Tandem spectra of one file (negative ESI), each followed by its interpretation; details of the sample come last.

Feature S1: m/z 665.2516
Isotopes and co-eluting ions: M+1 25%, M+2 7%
4-15%: 145.0508 [C6H9O4-]	379.1617 [C16H27O10-]	113.0246 [C5H5O3-]
15-50%: 73.0296 [C3H5O2-]	279.1088 [C11H19O8-]	219.0878 [C9H15O6-]	71.0139 [C3H3O2-]	159.0664 [C7H11O4-]	83.0140 [C4H3O2-]	97.0295 [C5H5O2-]	117.0558 [C5H9O3-]
above 50% of base peak: 161.0457 [C6H9O5-]	101.0245 [C4H5O3-]	499.2041 [C20H35O14-]
Which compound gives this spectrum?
Ion formula probably C25H45O20-. Estimated probability 0.81. Eluted at 52 s. CE 30.

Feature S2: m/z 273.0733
4-15%: 184.0622 [C8H10NO4- loss of C2H3NO3]	255.0986	245.9540	128.0356 [C5H6NO3-]	173.0938 [C7H13N2O3- loss of C3O4]	114.9517	194.0459 [C9H8NO4- loss of CH5NO3]
15-50%: 227.0675 [C9H11N2O5- loss of CH2O2]	229.9572	98.0247 [C4H4NO2-]	201.9631	73.0296 [C3H5O2-]	133.0144 [C4H5O5-]
above 50% of base peak: 117.0193 [C4H5O4-]
Identity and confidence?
Ion formula probably C10H13N2O7-. Estimated probability 0.59. The spectrum may be mixed. Eluted at 58 s. CE 30.

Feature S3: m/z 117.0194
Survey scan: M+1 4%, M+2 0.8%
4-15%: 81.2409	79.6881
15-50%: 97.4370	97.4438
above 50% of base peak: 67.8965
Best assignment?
Ion formula probably C4H5O4-. May be an in-source fragment. Some main peaks are unassigned, so the spectrum may be mixed. Eluted at 55 s. CE 30.

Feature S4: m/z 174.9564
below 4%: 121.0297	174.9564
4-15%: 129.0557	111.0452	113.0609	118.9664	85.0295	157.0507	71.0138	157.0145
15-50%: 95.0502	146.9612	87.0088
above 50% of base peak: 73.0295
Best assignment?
Reads as inorganic or metal-containing ion. A better scan would help confirm this. Estimated probability 0.78. The spectrum may be mixed. Eluted at 65 s. CE 30.

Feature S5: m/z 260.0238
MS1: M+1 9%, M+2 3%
below 4%: 74.0248 [C2H4NO2- glycinate]	72.0093 [C2H2NO2-]	186.0000
4-15%: 215.0023 [C8H7O5S- loss of CH3NO]	79.9574	163.0403 [C9H7O3- loss of H3NO3S]	181.0507 [C9H9O4- loss of HNO2S]	93.0347 [C6H5O-]	200.0565 [C8H10NO5- loss of COS]
15-50%: 199.0072 [C8H7O4S- loss of CH3NO2]	128.0354 [C5H6NO3-]	119.0503 [C8H7O-]
above 50% of base peak: 260.0235 [C9H10NO6S- precursor]	180.0668 [C9H10NO3- from *Oc1ccc(CC(N)C(=O)O)cc1]
Which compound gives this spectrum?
Likely tyrosine O-sulfate, NC(Cc1ccc(OS(=O)(=O)O)cc1)C(=O)O (C9H11NO6S, [M-H]-). Estimated probability 0.74. Eluted at 55 s. CE 30.
Structure candidates for C9H11NO6S [M-H]-, most likely first: tyrosine O-sulfate, NC(Cc1ccc(OS(=O)(=O)O)cc1)C(=O)O: 0.74; none of these: 0.26

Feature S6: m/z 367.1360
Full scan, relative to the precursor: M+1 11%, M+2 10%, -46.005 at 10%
4-15%: 124.0072	102.0563 [C4H8NO2-]	59.0139 [C2H3O2-]	277.0504	80.9652	187.1095 [C8H15N2O3-]	71.0140 [C3H3O2-]
15-50%: 129.0193 [C5H5O4-]	73.0296 [C3H5O2-]	103.0400 [C4H7O3-]	85.0296 [C4H5O2-]	128.0355 [C5H6NO3-]
above 50% of base peak: 146.0460 [C5H8NO4-]	147.0301 [C5H7O5-]
Best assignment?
Ion formula probably C13H23N2O10-. Another ion of the same compound would help confirm this. Estimated probability 0.71. Eluted at 51 s. CE 30.

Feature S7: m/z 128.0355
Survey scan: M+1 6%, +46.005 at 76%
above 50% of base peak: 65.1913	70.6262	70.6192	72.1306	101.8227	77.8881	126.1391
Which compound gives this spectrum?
The ion is C5H6NO3-. A better scan would help confirm this. Some main peaks are unassigned, so the spectrum may be mixed. Eluted at 63 s. CE 30.

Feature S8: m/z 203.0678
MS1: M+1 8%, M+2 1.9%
below 4%: 131.0462
4-15%: 116.0353 [C4H6NO3- loss of C3H5NO2]	104.0354 [C3H6NO3- loss of C4H5NO2]	117.0670 [C4H9N2O2- loss of C3H2O3]	98.0248 [C4H4NO2-]	97.0296 [C5H5O2-]	69.0347 [C4H5O-]
15-50%: 74.0248 [C2H4NO2-]	141.0670 [C6H9N2O2- loss of CH2O3]	203.0667 [C7H11N2O5- precursor]	129.0671 [C5H9N2O2- loss of C2H2O3]
above 50% of base peak: 173.0569 [C6H9N2O4- loss of CH2O]	87.0564 [C3H7N2O-]	99.0564 [C4H7N2O-]
Which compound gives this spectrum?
[M-H]- of C7H12N2O5; a weak lead is 2-[(2-acetamidoacetyl)amino]-3-hydroxypropanoic acid, CC(=O)NCC(=O)NC(CO)C(=O)O or something close to it. Estimated probability 0.67. Eluted at 51 s. CE 30.
Structure candidates for C7H12N2O5 [M-H]-, most likely first: 2-[(2-acetamidoacetyl)amino]-3-hydroxypropanoic acid, CC(=O)NCC(=O)NC(CO)C(=O)O: 0.67; none of these: 0.33

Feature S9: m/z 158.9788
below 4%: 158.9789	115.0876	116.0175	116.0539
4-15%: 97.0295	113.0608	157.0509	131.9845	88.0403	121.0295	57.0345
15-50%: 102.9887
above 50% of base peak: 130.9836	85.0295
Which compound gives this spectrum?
Likely magnesium adduct ion: MgC3H3O6-. A better scan would help confirm this. Estimated probability 0.84. The spectrum may be mixed. Eluted at 64 s. CE 30.

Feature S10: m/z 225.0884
below 4%: 153.0669	110.0247
4-15%: 101.0242 [C4H5O3-]	113.0243 [C5H5O3-]	112.0402 [C5H6NO2-]	119.0347 [C4H7O4-]	182.1016	179.0563
15-50%: 89.0245 [C3H5O3-]	59.0139 [C2H3O2-]	71.0139 [C3H3O2-]
above 50% of base peak: 181.0984 [C9H13N2O2- loss of CO2]	225.0882 [C10H13N2O4- precursor]	82.0298 [C4H4NO-]
Annotation?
[M-H]- of C10H14N2O4; probably PyroGlu-Pro, O=C1CCC(C(=O)N2CCCC2C(=O)O)N1 or a near isomer. Estimated probability 0.71. The spectrum may be mixed. Eluted at 62 s. CE 30.
Structure candidates for C10H14N2O4 [M-H]-, most likely first: PyroGlu-Pro, O=C1CCC(C(=O)N2CCCC2C(=O)O)N1: 0.45; O=C(O)C1CCC(=O)N1C(=O)C1CCCN1: 0.09; Cyclo(Pro-Glu), O=C(O)CCC1NC(=O)C2CCCN2C1=O: 0.05; none of these: 0.41

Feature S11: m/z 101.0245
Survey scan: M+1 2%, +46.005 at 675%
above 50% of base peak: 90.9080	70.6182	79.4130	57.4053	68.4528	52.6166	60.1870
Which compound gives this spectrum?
The ion is C4H5O3-. A better scan would help confirm this. Some main peaks are unassigned, so the spectrum may be mixed. Eluted at 60 s. CE 30.

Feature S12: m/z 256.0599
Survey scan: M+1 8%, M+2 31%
4-15%: 110.0243 [C5H4NO2-]	220.0827 [C8H14NO6- loss of HCl]	212.0514	79.9573	89.0248 [C3H5O3-]	157.1162
15-50%: 124.0075	117.0195 [C4H5O4-]	101.0246 [C4H5O3-]	100.0407 [C4H6NO2-]	59.0140 [C2H3O2-]
above 50% of base peak: 256.0597 [C8H15ClNO6- precursor]	119.0349 [C4H7O4-]
What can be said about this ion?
Tentatively N-acetylglucosamine, CC(=O)NC1C(O)OC(CO)C(O)C1O (C8H15NO6, [M+Cl]-). Estimated probability 0.53. Eluted at 60 s. CE 30.
Structure candidates for C8H15NO6 [M+Cl]-, most likely first: N-acetylglucosamine, CC(=O)NC1C(O)OC(CO)C(O)C1O: 0.53; N-Acetyl-D-Mannosamine, CC(=O)NC(C=O)C(O)C(O)C(O)CO: 0.14; none of these: 0.33

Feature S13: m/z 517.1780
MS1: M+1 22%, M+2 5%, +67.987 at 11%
below 4%: 99.0088	118.0508
15-50%: 73.0295 [C3H5O2-]
above 50% of base peak: 117.0193 [C4H5O4-]
Identity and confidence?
Ion formula probably C19H33O16-. Another ion of the same compound would help confirm this. Estimated probability 0.60. Eluted at 55 s. CE 30.

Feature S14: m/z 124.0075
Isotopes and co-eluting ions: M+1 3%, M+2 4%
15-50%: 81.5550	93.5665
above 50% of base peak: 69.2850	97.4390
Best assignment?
The ion is C2H6NO3S-. A better scan would help confirm this. Some main peaks are unassigned, so the spectrum may be mixed. Eluted at 53 s. CE 30.

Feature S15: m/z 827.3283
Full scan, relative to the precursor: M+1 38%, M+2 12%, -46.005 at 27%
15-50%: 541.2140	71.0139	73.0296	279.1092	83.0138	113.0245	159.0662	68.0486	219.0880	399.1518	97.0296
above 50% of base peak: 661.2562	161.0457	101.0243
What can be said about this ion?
No annotation. Eluted at 57 s. CE 30.

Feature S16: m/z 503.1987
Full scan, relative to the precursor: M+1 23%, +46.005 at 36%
15-50%: 337.1515 [C14H25O9-]	89.0244 [C3H5O3-]	113.0245 [C5H5O3-]	83.0138 [C4H3O2-]	71.0138 [C3H3O2-]	73.0295 [C3H5O2-]	59.0139 [C2H3O2-]	68.9333	104.0354	103.0399 [C4H7O3-]
above 50% of base peak: 161.0458 [C6H9O5-]	101.0245 [C4H5O3-]	103.0037 [C3H3O4-]	159.0662 [C7H11O4-]
Identity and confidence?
Likely formula C18H34O13 ([M+HCOO]-, ion C19H35O15-). Estimated probability 0.82. Eluted at 58 s. CE 30.

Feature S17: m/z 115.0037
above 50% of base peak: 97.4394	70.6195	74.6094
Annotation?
The ion is C4H3O4-. A better scan would help confirm this. Some main peaks are unassigned, so the spectrum may be mixed. Eluted at 64 s. CE 30.

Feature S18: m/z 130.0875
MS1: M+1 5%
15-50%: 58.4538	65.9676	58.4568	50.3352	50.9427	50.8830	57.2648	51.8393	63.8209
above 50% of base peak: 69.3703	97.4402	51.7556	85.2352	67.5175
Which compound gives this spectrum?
The ion is C6H12NO2-. A better scan would help confirm this. Some main peaks are unassigned, so the spectrum may be mixed. Eluted at 59 s. CE 30.

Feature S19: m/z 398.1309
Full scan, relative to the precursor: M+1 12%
15-50%: 71.0139 [C3H3O2-]	97.0294 [C5H5O2-]	113.0244 [C5H5O3-]	159.0300 [C6H7O5-]	85.0295 [C4H5O2-]	159.0663 [C7H11O4-]	87.0087 [C3H3O3-]	83.0138 [C4H3O2-]	59.0139 [C2H3O2-]	72.9931 [C2HO3-]
above 50% of base peak: 177.0404 [C6H9O6-]	101.0244 [C4H5O3-]	161.0456 [C6H9O5-]	73.0295 [C3H5O2-]
What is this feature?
Likely formula C14H25NO12 ([M-H]-, ion C14H24NO12-). Estimated probability 0.81. Eluted at 54 s. CE 30.
Structure candidates for C14H25NO12 [M-H]-, most likely first: beta-GlcpA-(1->4)-GlcpOCH2CH2NH2, NCCOC1OC(CO)C(OC2OC(C(=O)O)C(O)C(O)C2O)C(O)C1O: 0.14; beta-Glcp-(1->3)-GlcpAOCH2CH2NH2, NCCOC1OC(C(=O)O)C(O)C(OC2OC(CO)C(O)C(O)C2O)C1O: 0.13; CC(=O)NC1(O)OC(CO)C(OC2OC(CO)C(O)C(O)C2O)C(O)C1O: 0.11; CC(=O)NOCC1OC(OC2C(CO)OC(O)C(O)C2O)C(O)C(O)C1O: 0.05; none of these: 0.57

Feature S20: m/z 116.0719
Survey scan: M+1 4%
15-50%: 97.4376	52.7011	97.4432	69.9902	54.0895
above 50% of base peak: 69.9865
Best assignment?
The ion is C5H10NO2-. A better scan would help confirm this. Some main peaks are unassigned, so the spectrum may be mixed. Eluted at 61 s. CE 30.

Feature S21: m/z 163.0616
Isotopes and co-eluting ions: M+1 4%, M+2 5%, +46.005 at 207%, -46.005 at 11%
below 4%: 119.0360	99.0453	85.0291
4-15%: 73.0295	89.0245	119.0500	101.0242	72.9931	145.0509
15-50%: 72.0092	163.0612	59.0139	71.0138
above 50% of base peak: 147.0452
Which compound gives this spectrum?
The ion is C6H11O5-. Some main peaks are unassigned, so the spectrum may be mixed. Eluted at 65 s. CE 30.

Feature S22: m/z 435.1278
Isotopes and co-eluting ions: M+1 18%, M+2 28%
below 4%: 71.0138 [C3H3O2-]	73.0295 [C3H5O2-]	159.0663 [C7H11O4-]	110.9851 [C2H4ClO3-]	237.0978 [C9H17O7-]	321.1194 [C13H21O9-]	83.0139 [C4H3O2-]	219.0878 [C9H15O6-]	97.0295 [C5H5O2-]
4-15%: 161.0456 [C6H9O5-]	279.1086 [C11H19O8-]	113.0244 [C5H5O3-]	101.0243 [C4H5O3-]
above 50% of base peak: 435.1274 [C15H28ClO12- precursor]
Identity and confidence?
Ion formula probably C15H28ClO12-. Another ion of the same compound would help confirm this. Estimated probability 0.90. Eluted at 56 s. CE 30.

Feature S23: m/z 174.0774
4-15%: 88.0404 [C3H6NO2- loss of C4H6O2]	129.0558 [C6H9O3- loss of CH3NO]	111.0451 [C6H7O2- loss of CH5NO2]	112.0405 [C5H6NO2- loss of C2H6O2]	113.0609 [C6H9O2- loss of CH3NO2]	118.9664	85.0294 [C4H5O2- loss of C3H7NO2]
15-50%: 131.0826	95.0503 [C6H7O- loss of CH5NO3]	87.0088 [C3H3O3- loss of C4H9NO]	74.0248 [C2H4NO2-]	130.0510 [C5H8NO3- loss of C2H4O]	146.9613
above 50% of base peak: 73.0295 [C3H5O2-]
Best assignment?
Likely formula C7H13NO4 ([M-H]-, ion C7H12NO4-). Estimated probability 0.85. The spectrum may be mixed. Eluted at 62 s. CE 30.

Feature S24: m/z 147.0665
below 4%: 130.0226
4-15%: 147.0663 [C6H11O4- precursor]	87.0088 [C3H3O3- loss of C3H8O]	57.0346 [C3H5O- loss of C3H6O3]	71.0502 [C4H7O- loss of C2H4O3]	103.0593	102.9489	61.9884	73.0295 [C3H5O2- loss of C3H6O2]
15-50%: 85.0295 [C4H5O2- loss of C2H6O2]	103.0401 [C4H7O3- loss of C2H4O]	101.0244 [C4H5O3- loss of C2H6O]
above 50% of base peak: 129.0194
Identity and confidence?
The ion is C6H11O4-. Estimated probability 0.94. The spectrum may be mixed. Eluted at 62 s. CE 30.

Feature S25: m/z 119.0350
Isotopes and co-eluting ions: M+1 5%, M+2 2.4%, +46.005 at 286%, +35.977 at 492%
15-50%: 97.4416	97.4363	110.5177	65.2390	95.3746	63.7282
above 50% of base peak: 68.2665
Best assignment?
The ion is C4H7O4-. May be an in-source fragment. Some main peaks are unassigned, so the spectrum may be mixed. Eluted at 51 s. CE 30.

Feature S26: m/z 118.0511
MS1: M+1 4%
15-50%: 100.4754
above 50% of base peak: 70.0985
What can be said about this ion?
Ion formula probably C4H8NO3-. A better scan would help confirm this. Some main peaks are unassigned, so the spectrum may be mixed. Eluted at 61 s. CE 30.

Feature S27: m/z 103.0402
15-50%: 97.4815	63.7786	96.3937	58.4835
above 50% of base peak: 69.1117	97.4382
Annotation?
The ion is C4H7O3-. A better scan would help confirm this. Some main peaks are unassigned, so the spectrum may be mixed. The spectrum may be mixed. Eluted at 62 s. CE 30.

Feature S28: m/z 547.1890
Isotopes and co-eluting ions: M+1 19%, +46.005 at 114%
4-15%: 89.0245 [C3H5O3-]	71.0138 [C3H3O2-]	59.0139 [C2H3O2-]	147.0665 [C6H11O4-]	161.0460 [C6H9O5-]	128.0353	102.0561	101.0244 [C4H5O3-]
15-50%: 146.0461	73.0295 [C3H5O2-]	129.0195 [C5H5O4-]	103.0402 [C4H7O3-]	85.0294 [C4H5O2-]
above 50% of base peak: 147.0300 [C5H7O5-]
Annotation?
Ion formula probably C20H35O17-. Another ion of the same compound would help confirm this. Estimated probability 0.80. Eluted at 56 s. CE 30.

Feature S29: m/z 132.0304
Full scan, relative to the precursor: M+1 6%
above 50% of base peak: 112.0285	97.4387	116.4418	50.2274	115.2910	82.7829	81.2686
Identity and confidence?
The ion is C4H6NO4-. A better scan would help confirm this. Some main peaks are unassigned, so the spectrum may be mixed. Eluted at 61 s. CE 30.

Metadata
MS platform: Thermo Scientific Q Exactive Plus
Accession: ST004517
